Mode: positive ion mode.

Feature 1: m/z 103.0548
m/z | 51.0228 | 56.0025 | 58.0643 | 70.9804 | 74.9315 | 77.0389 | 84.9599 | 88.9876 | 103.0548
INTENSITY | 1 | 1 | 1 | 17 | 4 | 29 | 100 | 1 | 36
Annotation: The ion is C8H7+. May be an in-source fragment. Much of the strong signal is not assigned to this ion. RT 251 s.

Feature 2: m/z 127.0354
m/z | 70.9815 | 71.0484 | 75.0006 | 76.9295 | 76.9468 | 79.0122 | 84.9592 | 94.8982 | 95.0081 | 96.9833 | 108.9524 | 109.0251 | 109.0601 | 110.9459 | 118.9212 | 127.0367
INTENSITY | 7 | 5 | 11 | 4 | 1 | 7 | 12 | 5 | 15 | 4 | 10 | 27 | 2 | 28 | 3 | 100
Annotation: Probably not a sample metabolite as such: magnesium adduct ion, MgC3H7N2O2+. This scan alone may not settle the call. RT 253 s.

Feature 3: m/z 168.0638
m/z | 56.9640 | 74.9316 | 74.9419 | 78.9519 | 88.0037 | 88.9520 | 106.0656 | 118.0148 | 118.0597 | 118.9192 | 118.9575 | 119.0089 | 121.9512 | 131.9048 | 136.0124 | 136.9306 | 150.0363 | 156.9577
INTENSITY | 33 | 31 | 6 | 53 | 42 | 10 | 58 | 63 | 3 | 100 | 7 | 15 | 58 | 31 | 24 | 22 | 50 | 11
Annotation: The ion is C6H11NNaO3+. This ion alone may not settle the call. Much of the strong signal is not assigned to this ion. RT 246 s.

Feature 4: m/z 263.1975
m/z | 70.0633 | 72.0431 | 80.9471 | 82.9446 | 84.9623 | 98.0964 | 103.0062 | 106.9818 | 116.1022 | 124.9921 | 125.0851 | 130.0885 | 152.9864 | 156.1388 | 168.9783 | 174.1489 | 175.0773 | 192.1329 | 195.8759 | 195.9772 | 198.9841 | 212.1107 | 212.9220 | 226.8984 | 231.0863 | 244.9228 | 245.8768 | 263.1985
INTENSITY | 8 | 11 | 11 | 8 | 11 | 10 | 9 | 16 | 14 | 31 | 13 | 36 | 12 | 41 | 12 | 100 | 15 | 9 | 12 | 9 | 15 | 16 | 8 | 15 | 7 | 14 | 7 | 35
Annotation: Best ion formula, uncertain: C12H27N2O4+. Much of the strong signal is not assigned to this ion. RT 247 s.

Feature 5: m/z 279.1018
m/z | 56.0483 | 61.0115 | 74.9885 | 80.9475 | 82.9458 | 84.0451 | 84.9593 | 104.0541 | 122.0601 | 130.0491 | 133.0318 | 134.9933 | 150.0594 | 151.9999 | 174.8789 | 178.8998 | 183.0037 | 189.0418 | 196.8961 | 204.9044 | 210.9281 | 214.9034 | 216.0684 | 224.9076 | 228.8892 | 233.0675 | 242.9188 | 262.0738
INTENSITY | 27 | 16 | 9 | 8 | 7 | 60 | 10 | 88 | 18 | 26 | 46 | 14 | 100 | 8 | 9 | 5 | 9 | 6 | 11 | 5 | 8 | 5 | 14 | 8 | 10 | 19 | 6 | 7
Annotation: Likely gamma-Glutamylmethionine, CSCCC(NC(=O)CCC(N)C(=O)O)C(=O)O (C10H18N2O5S, [M+H]+). This scan alone may not settle the call. RT 244 s.
Annotated peaks: 262.0738 C10H16NO5S+ loss of NH3; 216.0684 C9H14NO3S+ loss of CH5NO2; 150.0594 C5H12NO2S+; 133.0318 C5H9O2S+; 130.0491 C5H8NO3+; 122.0601 C7H8NO+; 84.0451 C4H6NO+; 61.0115 C2H5S+
Candidates for C10H18N2O5S [M+H]+, with the chance of each: gamma-Glutamylmethionine, CSCCC(NC(=O)CCC(N)C(=O)O)C(=O)O, p=0.73; not listed, p=0.27

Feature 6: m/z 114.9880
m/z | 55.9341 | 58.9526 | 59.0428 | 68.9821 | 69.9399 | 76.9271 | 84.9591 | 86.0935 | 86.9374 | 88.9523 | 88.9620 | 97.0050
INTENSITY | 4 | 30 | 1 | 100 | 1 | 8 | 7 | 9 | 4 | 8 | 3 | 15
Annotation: Reads as inorganic or metal-containing ion. RT 257 s.

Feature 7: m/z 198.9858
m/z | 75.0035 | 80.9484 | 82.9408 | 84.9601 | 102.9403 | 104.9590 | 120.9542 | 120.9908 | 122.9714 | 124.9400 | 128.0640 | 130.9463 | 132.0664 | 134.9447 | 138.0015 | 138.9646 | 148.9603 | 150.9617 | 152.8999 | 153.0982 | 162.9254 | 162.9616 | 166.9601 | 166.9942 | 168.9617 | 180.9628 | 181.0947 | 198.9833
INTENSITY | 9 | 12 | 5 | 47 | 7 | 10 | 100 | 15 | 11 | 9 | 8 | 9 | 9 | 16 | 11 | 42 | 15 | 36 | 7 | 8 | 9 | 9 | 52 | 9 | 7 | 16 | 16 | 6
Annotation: Reads as inorganic or metal-containing ion. RT 260 s.

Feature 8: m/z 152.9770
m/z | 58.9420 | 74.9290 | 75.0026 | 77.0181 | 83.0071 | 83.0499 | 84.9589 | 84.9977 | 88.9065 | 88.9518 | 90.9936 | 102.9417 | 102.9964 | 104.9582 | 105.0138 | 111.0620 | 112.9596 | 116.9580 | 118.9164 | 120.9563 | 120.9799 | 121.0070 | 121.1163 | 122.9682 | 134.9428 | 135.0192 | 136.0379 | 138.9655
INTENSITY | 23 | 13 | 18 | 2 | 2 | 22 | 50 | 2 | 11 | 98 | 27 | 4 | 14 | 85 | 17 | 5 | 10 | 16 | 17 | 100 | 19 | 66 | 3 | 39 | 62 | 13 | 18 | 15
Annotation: Reads as inorganic or metal-containing ion. RT 261 s.

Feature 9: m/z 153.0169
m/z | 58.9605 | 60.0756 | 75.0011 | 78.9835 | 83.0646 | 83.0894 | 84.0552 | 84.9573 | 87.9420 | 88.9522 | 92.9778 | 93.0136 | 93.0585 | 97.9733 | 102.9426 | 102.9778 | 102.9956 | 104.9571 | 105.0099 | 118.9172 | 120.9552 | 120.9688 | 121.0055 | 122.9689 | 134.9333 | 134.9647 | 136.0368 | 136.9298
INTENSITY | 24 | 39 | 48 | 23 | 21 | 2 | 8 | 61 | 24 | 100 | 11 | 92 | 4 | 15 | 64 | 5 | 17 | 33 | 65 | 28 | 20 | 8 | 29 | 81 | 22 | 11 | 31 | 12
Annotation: Reads as inorganic or metal-containing ion. RT 254 s.

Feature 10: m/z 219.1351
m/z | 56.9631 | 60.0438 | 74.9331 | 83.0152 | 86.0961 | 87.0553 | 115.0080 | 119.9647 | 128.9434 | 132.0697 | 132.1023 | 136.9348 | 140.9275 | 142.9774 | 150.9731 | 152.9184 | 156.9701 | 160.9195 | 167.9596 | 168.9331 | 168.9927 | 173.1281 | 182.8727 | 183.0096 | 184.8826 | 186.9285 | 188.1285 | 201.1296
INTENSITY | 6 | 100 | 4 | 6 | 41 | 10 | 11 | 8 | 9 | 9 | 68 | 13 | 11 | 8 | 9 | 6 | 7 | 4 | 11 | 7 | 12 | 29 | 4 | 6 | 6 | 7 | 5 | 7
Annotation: Likely Serylleucine, CC(C)CC(NC(=O)C(N)CO)C(=O)O or a close isomer (C9H18N2O4, [M+H]+). Class: Carboxylic acids and derivatives. RT 260 s.
Annotated peaks: 173.1281 C8H17N2O2+ loss of CH2O2; 132.1023 C6H14NO2+ loss of C3H5NO2; 87.0553 C3H7N2O+; 86.0961 C5H12N+; 60.0438 C2H6NO+
Candidates for C9H18N2O4 [M+H]+, with the chance of each: Serylleucine, CC(C)CC(NC(=O)C(N)CO)C(=O)O, p=0.43; not listed, p=0.57

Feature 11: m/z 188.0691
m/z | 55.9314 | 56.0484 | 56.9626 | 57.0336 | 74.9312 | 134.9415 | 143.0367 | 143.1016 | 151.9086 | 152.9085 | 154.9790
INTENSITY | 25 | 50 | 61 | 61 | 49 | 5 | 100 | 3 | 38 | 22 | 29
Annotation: The ion is C9H11NNaO2+. This ion alone may not settle the call. Much of the strong signal is not assigned to this ion. RT 250 s.

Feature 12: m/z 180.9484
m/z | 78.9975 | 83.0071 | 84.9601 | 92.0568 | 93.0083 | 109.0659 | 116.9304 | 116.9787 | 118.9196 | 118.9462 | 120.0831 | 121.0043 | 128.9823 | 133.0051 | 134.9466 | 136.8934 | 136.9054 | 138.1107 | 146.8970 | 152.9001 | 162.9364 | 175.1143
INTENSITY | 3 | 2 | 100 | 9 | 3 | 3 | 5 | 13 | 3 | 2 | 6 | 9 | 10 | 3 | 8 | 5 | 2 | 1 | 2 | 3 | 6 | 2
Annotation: Reads as inorganic or metal-containing ion. RT 251 s.

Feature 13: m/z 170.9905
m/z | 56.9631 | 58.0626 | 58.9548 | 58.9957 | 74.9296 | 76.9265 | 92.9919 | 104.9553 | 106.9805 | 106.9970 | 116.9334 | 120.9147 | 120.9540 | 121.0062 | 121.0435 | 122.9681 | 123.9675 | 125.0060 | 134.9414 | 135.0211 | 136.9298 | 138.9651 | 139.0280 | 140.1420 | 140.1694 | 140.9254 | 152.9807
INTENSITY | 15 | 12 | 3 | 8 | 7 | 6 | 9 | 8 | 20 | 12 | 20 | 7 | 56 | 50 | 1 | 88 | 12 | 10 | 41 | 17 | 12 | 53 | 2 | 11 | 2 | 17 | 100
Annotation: Reads as inorganic or metal-containing ion. RT 256 s.

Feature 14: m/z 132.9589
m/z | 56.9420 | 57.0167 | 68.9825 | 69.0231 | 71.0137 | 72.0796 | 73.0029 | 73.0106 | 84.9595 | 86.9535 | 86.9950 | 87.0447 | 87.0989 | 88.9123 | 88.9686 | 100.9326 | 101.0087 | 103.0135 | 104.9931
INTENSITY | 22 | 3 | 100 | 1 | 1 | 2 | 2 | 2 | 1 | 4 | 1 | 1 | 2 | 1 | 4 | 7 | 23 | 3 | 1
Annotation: Reads as inorganic or metal-containing ion. RT 257 s.

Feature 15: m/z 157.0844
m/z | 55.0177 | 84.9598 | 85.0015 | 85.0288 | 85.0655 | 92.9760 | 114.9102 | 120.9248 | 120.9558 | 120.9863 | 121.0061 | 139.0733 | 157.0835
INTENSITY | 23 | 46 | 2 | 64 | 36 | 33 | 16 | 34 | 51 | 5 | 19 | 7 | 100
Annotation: Losses from the precursor: H2O to 139.0733. RT 249 s.

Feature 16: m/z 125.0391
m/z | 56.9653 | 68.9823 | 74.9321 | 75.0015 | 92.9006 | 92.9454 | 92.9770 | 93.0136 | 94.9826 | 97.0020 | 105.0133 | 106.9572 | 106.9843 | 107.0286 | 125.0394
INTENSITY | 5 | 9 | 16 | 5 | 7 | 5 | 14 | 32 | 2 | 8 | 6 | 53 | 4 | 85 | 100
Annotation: Probably not a sample metabolite as such: aluminium adduct ion, AlC2H10O4+. RT 254 s.

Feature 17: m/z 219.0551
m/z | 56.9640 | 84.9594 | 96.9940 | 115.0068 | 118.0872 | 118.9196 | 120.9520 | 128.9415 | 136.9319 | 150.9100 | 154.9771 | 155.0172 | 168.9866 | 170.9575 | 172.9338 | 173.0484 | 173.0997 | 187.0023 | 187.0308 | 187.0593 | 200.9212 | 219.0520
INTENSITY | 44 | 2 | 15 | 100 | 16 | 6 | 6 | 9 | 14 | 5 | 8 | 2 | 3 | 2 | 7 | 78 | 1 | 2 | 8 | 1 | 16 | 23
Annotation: Probably not a sample metabolite as such: calcium adduct ion, CaC7H15O5+. RT 251 s.

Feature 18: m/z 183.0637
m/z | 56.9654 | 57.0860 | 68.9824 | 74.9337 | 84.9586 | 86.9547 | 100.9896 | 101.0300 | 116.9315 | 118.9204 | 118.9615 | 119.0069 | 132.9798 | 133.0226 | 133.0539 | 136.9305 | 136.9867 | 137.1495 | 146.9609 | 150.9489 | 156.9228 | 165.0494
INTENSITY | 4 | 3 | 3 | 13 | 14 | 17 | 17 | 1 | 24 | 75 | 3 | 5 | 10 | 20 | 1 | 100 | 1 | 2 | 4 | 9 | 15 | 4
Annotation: Reads as inorganic or metal-containing ion. RT 254 s.

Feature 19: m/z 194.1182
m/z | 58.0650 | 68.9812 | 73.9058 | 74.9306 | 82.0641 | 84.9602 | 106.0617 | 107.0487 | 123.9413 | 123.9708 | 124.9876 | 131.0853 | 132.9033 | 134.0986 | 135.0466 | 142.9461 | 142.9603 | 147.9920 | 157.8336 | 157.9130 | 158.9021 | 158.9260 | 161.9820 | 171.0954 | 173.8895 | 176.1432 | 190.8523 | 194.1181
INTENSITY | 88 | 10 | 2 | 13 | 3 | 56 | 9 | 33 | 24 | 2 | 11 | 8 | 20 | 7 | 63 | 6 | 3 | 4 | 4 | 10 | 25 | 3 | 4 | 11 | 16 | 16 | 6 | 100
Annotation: Likely formula C11H15NO2 ([M+H]+, ion C11H16NO2+). Much of the strong signal is not assigned to this ion. RT 258 s.

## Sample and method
Organism: Mus musculus
Acquired on: 6545 Q-TOF LC/MS
This injection: latitude and longitude as deposited: 40.00 N, 83.02 W; treatment: ARDS, sham treatment; health: ARDS; material: bronchoalveolar lavage fluid; extract: chloroform-methanol-water (1:3:1)
Project: Untargeted metabolomics of mice BALF (treatment of ARDS with EVs) (POS mode 1E4 1E3)
Accession: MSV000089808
